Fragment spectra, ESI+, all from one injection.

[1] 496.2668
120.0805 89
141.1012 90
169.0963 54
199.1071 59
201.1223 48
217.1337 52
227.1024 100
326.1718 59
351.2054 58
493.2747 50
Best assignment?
Unknown. RT 219 s.

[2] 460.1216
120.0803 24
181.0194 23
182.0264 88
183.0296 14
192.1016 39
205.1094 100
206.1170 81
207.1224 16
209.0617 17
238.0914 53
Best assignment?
No confident match or formula. RT 219 s.

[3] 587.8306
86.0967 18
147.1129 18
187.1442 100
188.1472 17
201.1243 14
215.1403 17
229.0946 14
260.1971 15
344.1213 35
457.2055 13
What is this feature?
By mass alone: 86.0967 C5H12N+. Often a marker: 86.0967 (leucine or isoleucine immonium); isomers are possible. RT 219 s.

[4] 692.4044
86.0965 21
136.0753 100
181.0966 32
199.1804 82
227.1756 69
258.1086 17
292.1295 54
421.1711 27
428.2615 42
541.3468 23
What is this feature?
By mass alone: 86.0965 C5H12N+. Often a marker: 86.0965 (leucine or isoleucine immonium); isomers are possible. RT 220 s.

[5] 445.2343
72.0809 5 C4H10N+
137.0594 82 C8H9O2+
138.0632 6
151.0746 4
179.0705 15 C10H11O3+
250.1436 100 C14H20NO3+ (C10H13NO3 lost)
251.1477 17
267.1705 65 C14H23N2O3+ (C10H10O3 lost)
268.1747 11
445.2342 5 C24H33N2O6+ precursor
What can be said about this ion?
Tentatively JBIR-94, COc1cc(CCC(=O)NCCCCNC(=O)CCc2ccc(O)c(OC)c2)ccc1O (C24H32N2O6, [M+H]+). RT 222 s.
Ranked candidates for C24H32N2O6 [M+H]+: 67% JBIR-94, COc1cc(CCC(=O)NCCCCNC(=O)CCc2ccc(O)c(OC)c2)ccc1O; 33% something else

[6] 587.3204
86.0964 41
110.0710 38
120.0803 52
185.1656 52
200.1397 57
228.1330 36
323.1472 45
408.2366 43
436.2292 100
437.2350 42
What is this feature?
By mass alone: 86.0964 C5H12N+. Often a marker: 86.0964 (leucine or isoleucine immonium); isomers are possible. RT 223 s.

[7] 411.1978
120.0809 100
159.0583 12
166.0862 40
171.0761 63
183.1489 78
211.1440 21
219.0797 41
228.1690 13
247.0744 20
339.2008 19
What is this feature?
Unknown. RT 224 s.

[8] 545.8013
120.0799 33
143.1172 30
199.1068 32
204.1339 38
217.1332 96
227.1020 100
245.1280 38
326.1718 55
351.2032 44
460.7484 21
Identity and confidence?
Unassigned. RT 227 s.

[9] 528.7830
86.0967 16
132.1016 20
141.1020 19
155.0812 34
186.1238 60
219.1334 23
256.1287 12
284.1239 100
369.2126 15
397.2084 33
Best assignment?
By mass alone: 155.0812 C7H11N2O2+, 141.1020 C7H13N2O+, 86.0967 C5H12N+. Often a marker: 86.0967 (leucine or isoleucine immonium); isomers are possible. RT 227 s.

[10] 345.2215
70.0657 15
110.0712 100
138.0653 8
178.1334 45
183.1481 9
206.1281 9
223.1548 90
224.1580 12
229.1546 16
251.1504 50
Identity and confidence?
Probably not a sample metabolite as such: magnesium adduct ion, MgC13H34N2O5Na+. RT 230 s.

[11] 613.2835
126.0219 6 C2H8NO3S+
319.2427 7
337.2529 27
338.2565 7
462.2672 100
463.2701 33
464.2661 7 C22H42NO7S+ (C4H7NO3S lost)
480.2787 19
481.2805 6
498.2883 7 C23H48NO6S2+ (C3HNO4 lost)
What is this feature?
Likely formula C26H45NO10S2 ([M+NH4]+, ion C26H49N2O10S2+). RT 231 s.
Ranked candidates for C26H45NO10S2 [M+NH4]+: 42% 3-Sulfocholyltaurine, CC(CCC(=O)NCCS(=O)(=O)O)C1CCC2C3C(O)CC4CC(OS(=O)(=O)O)CCC4(C)C3CC(O)C12C; 6% CC(CCC(=O)NCCS(=O)(=O)O)C1CCC2C3C(OS(=O)(=O)O)CC4CC(O)CCC4(C)C3CC(O)C12C; 52% something else

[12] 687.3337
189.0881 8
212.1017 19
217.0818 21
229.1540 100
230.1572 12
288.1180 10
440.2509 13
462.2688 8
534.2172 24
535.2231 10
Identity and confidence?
No confident match or formula. RT 232 s.

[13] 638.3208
199.1804 63 C11H23N2O+
227.1032 44 C10H15N2O4+
227.1749 100 C12H23N2O2+
245.1281 29 C14H17N2O2+
326.1710 24 C15H24N3O5+
326.2442 37
374.1721 34
473.2386 18 C24H33N4O6+ (C9H11NO2 lost)
537.2394 32
638.3202 29 C33H44N5O8+ precursor
Annotation?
Best ion formula, uncertain: C33H44N5O8+. A better scan would help confirm this. RT 234 s.
Ranked candidates for C33H43N5O8 [M+H]+: 14% CC(C)C(NC(=O)C(CCC(=O)O)NC(=O)C1CCCN1C(=O)C(N)Cc1ccccc1)C(=O)NC(Cc1ccccc1)C(=O)O (in silico); 86% something else

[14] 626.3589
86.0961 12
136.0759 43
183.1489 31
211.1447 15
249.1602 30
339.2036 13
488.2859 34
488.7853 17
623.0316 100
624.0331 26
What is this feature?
By mass alone: 136.0759 C8H10NO+, 86.0961 C5H12N+. Often a marker: 136.0759 (tyrosine immonium); isomers are possible. RT 235 s.

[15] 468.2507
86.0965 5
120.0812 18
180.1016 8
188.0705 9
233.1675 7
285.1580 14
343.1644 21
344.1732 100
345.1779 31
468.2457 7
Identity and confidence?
Candidate ion formulas, none certain: C26H34N3O5+ (score 0.22, explains 87%). By mass alone: 86.0965 C5H12N+. RT 236 s.

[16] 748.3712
183.1489 55 C10H19N2O+
185.0914 15 C8H13N2O3+
203.1022 13
205.0974 15 C11H13N2O2+
211.1437 57 C11H19N2O2+
316.1320 14
318.1815 25
415.2344 100
416.2370 28
546.2748 16
Best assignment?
[M+H]+ of C35H53N7O9S; a weak lead is CSCCC(NC(=O)C(NC(=O)C(N)C(C)O)C(C)O)C(=O)N1CCCC1C(=O)NC(CC(C)C)C(=O)NC(Cc1c[nH]c2ccccc12)C(=O)O or something close to it. Likely class: Carboxylic acids and derivatives. RT 237 s.
Ranked candidates for C35H53N7O9S [M+H]+: 56% CSCCC(NC(=O)C(NC(=O)C(N)C(C)O)C(C)O)C(=O)N1CCCC1C(=O)NC(CC(C)C)C(=O)NC(Cc1c[nH]c2ccccc12)C(=O)O; 5% CCC(C)C(NC(=O)C1CCCN1C(=O)C(CCSC)NC(=O)C(NC(=O)C(N)C(C)O)C(C)O)C(=O)NC(Cc1c[nH]c2ccccc12)C(=O)O (in silico); 39% something else

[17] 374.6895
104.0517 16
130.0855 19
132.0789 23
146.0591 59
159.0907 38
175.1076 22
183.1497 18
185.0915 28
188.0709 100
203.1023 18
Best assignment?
By mass alone: 159.0907 C10H11N2+. Often a marker: 159.0907 (tryptophan immonium); isomers are possible. RT 237 s.

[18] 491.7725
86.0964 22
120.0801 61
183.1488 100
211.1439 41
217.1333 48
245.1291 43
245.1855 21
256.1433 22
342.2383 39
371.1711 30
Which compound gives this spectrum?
By mass alone: 86.0964 C5H12N+. Often a marker: 86.0964 (leucine or isoleucine immonium); isomers are possible. RT 239 s.

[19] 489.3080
86.0968 28 C5H12N+
120.0804 47
183.1489 100 C10H19N2O+
211.1440 41 C11H19N2O2+
217.1332 54 C13H17N2O+
245.1285 44 C14H17N2O2+
245.1863 21 C12H25N2O3+
284.1389 21 C16H18N3O2+
342.2389 32 C17H32N3O4+ (C9H9NO lost)
371.1717 28 C21H25NO5+•
Which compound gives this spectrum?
Likely formula C26H40N4O5 ([M+H]+, ion C26H41N4O5+). A better scan would help confirm this. RT 239 s.

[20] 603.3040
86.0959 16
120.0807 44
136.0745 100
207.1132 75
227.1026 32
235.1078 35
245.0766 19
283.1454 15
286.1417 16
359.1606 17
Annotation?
By mass alone: 86.0959 C5H12N+. Often a marker: 86.0959 (leucine or isoleucine immonium); isomers are possible. RT 240 s.

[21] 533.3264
126.0215 100 C2H8NO3S+
148.0033 29
159.1160 18 C12H15+
319.2427 18
337.2527 55
338.2549 18
355.2624 34 C24H35O2+ (C2H14N2O5S lost)
462.2672 69 C26H40NO4S+ (H9NO3 lost)
463.2700 18
480.2778 61 C26H42NO5S+ (2 H2O + NH3 lost)
Best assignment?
Tentatively taurohyocholic acid, CC(CCC(=O)NCCS(=O)(=O)O)C1CCC2C3C(O)C(O)C4CC(O)CCC4(C)C3CCC12C (C26H45NO7S, [M+NH4]+). Likely class: Steroids and steroid derivatives. RT 241 s.
Ranked candidates for C26H45NO7S [M+NH4]+: 67% taurohyocholic acid, CC(CCC(=O)NCCS(=O)(=O)O)C1CCC2C3C(O)C(O)C4CC(O)CCC4(C)C3CCC12C; 5% CC(CCC(=O)NCCS(=O)(=O)O)C1CCC2C3(O)CCC4CC(O)CCC4(C)C3CC(O)C12C; 28% something else

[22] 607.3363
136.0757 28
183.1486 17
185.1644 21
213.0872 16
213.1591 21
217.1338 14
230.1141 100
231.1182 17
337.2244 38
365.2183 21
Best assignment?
By mass alone: 136.0757 C8H10NO+. Often a marker: 136.0757 (tyrosine immonium); isomers are possible. RT 243 s.

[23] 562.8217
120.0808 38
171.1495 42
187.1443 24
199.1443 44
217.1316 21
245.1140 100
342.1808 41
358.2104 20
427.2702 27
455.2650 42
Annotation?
By mass alone: 171.1495 C9H19N2O+. RT 245 s.

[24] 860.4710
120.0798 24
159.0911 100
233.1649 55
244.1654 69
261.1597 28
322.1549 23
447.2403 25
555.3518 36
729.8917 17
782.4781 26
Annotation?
By mass alone: 159.0911 C10H11N2+. Often a marker: 159.0911 (tryptophan immonium); isomers are possible. RT 245 s.

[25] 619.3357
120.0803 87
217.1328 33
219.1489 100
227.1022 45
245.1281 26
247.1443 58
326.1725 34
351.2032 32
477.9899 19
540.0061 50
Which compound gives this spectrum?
No annotation. RT 246 s.

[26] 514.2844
126.0217 24 C2H8NO3S+
199.1481 14 C15H19+
227.1430 28 C16H19O+
253.1588 16 C18H21O+
317.2272 29
335.2374 100
336.2403 32
353.2475 41 C24H33O2+ (C2H11NO5S lost)
460.2523 33 C26H38NO4S+ (3 H2O lost)
478.2630 30 C26H40NO5S+ (2 H2O lost)
Which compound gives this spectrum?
[M+H]+ of C26H43NO7S, probably 7-oxo-taurodeoxycholate, CC(CCC(=O)NCCS(=O)(=O)O)C1CCC2C3C(=O)CC4CC(O)CCC4(C)C3CC(O)C12C. RT 247 s.
Ranked candidates for C26H43NO7S [M+H]+: 70% 7-oxo-taurodeoxycholate, CC(CCC(=O)NCCS(=O)(=O)O)C1CCC2C3C(=O)CC4CC(O)CCC4(C)C3CC(O)C12C; 30% something else

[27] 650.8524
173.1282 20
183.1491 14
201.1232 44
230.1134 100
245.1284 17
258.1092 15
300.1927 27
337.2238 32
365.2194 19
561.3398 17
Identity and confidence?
No confident match or formula. RT 247 s.

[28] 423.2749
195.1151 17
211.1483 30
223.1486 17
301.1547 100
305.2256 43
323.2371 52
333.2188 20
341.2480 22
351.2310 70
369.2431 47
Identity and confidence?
Losses from the precursor: 3 H2O to 369.2431. RT 247 s.

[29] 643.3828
127.0862 22 C6H11N2O+
155.0810 64 C7H11N2O2+
183.1490 82 C10H19N2O+
211.1439 70 C11H19N2O2+
245.1862 17 C12H25N2O3+
284.1397 23
342.2393 100
343.2418 21
399.2032 19
643.3853 15 C33H51N6O7+ precursor
Best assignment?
[M+H]+ of C33H50N6O7; a weak lead is CCC(C)C(NC(=O)C1CCCN1C(=O)C(Cc1ccccc1)NC(=O)C1CCCN1C(=O)CN)C(=O)NC(CC(C)C)C(=O)O or something close to it. Likely class: Polypeptides. RT 248 s.
Ranked candidates for C33H50N6O7 [M+H]+: 20% CCC(C)C(NC(=O)C(NC(=O)C1CCCN1C(=O)C(Cc1ccccc1)NC(=O)C1CCCN1C(=O)CN)C(C)CC)C(=O)O; 8% CCC(C)C(NC(=O)C1CCCN1C(=O)C(Cc1ccccc1)NC(=O)C1CCCN1C(=O)CN)C(=O)NC(CC(C)C)C(=O)O; 72% something else

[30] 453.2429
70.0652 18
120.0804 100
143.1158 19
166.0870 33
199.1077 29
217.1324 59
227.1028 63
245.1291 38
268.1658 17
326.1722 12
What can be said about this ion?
By mass alone: 70.0652 C4H8N+. Often a marker: 70.0652 (proline immonium); isomers are possible. RT 250 s.

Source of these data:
Source: Mus musculus
Instrument: impact
Sample: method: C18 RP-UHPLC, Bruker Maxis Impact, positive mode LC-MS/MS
